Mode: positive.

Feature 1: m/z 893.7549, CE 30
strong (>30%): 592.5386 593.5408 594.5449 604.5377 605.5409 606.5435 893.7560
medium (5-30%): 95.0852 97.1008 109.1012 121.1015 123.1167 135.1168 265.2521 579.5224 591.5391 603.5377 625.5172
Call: Ion formula probably C56H102NaO6+. The spectrum may be mixed. RT = 1272 s

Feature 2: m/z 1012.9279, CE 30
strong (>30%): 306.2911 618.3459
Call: Ion formula probably C65H122NO6+. A better scan would help confirm this. Some main peaks are unassigned, so the spectrum may be mixed. RT = 1272 s

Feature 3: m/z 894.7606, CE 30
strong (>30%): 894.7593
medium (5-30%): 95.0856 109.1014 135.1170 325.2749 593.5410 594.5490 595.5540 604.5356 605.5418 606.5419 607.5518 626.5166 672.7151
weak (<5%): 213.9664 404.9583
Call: Ion formula probably C56H102NaO6+. What was isolated is the M+1 isotope of that ion. The spectrum may be mixed. RT = 1272 s

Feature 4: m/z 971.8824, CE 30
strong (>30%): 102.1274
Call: Ion formula probably C62H116NO6+. What was isolated is the M+1 isotope of that ion. RT = 1272 s

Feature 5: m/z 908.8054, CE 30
strong (>30%): 95.0853 [C7H11+] 100.9756 102.1273 [C6H16N+] 339.2910 [C24H37N+•] 612.5034 623.5029 [C41H67O4+] 626.5211
medium (5-30%): 121.1009 [C9H13+] 268.2986 [C18H38N+] 378.7665 603.5264 640.5461
Call: Ion formula probably C59H106NO5+. Another ion of the same compound would help confirm this. The spectrum may be mixed. RT = 1273 s

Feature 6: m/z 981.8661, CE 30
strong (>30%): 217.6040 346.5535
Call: Ion formula probably C63H114NO6+. What was isolated is the M+1 isotope of that ion. RT = 1273 s

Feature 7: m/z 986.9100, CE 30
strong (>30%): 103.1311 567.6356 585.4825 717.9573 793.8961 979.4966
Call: Ion formula probably C63H120NO6+. Some main peaks are unassigned, so the spectrum may be mixed. RT = 1273 s

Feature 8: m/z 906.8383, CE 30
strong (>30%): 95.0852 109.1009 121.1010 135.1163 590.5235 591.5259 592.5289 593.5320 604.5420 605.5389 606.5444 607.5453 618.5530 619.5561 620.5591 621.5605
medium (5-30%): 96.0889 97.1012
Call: Ion formula C57H110NO6+; adduct and structure open. What was isolated is the M+2 isotope of that ion. RT = 1273 s

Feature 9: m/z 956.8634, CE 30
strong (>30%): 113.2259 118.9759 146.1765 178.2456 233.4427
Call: Ion formula probably C61H114NO6+. A better scan would help confirm this. Some main peaks are unassigned, so the spectrum may be mixed. RT = 1273 s

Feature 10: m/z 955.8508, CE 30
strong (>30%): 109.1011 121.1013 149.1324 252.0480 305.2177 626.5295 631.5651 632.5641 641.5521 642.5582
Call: Ion formula probably C61H112NO6+. RT = 1274 s

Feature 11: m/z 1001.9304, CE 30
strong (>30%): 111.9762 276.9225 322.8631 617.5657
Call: Ion formula probably C64H122NO6+. What was isolated is the M+1 isotope of that ion. RT = 1274 s

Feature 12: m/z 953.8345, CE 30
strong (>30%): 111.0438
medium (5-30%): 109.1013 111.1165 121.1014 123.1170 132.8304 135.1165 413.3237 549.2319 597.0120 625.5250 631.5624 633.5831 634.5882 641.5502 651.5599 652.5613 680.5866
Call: Ion formula probably C61H110NO6+. What was isolated is the M+1 isotope of that ion. The spectrum may be mixed. RT = 1274 s

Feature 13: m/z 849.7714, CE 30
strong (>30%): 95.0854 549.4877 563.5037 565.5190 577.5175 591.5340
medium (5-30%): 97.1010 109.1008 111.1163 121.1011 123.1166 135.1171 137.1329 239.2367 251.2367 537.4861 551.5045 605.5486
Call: Ion formula probably C53H102NO6+. RT = 1274 s

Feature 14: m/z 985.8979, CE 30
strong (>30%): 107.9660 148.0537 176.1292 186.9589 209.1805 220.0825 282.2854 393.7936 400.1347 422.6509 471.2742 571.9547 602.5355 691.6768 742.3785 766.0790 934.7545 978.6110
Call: Ion formula probably C63H118NO6+. What was isolated is the M+1 isotope of that ion. RT = 1274 s

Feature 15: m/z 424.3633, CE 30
strong (>30%): 88.1122 89.0594 133.0850 188.8707 239.1488 [C10H23O6+] 257.7874 412.0947
Call: Ion formula probably C22H50NO6+. RT = 1274 s

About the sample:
Species: Caenorhabditis elegans
Mass spectrometer: Thermo Orbitrap ID-X Tribrid
Time: day 1 adult
Medium: NGM plates with OP50, 51 mM NaCl
Method: positive mode lipidomics, C18
Genotype: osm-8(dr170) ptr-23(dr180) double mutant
Material: whole worms (day 1 adults)
Sample: sample source: C.Elegans tissue
Data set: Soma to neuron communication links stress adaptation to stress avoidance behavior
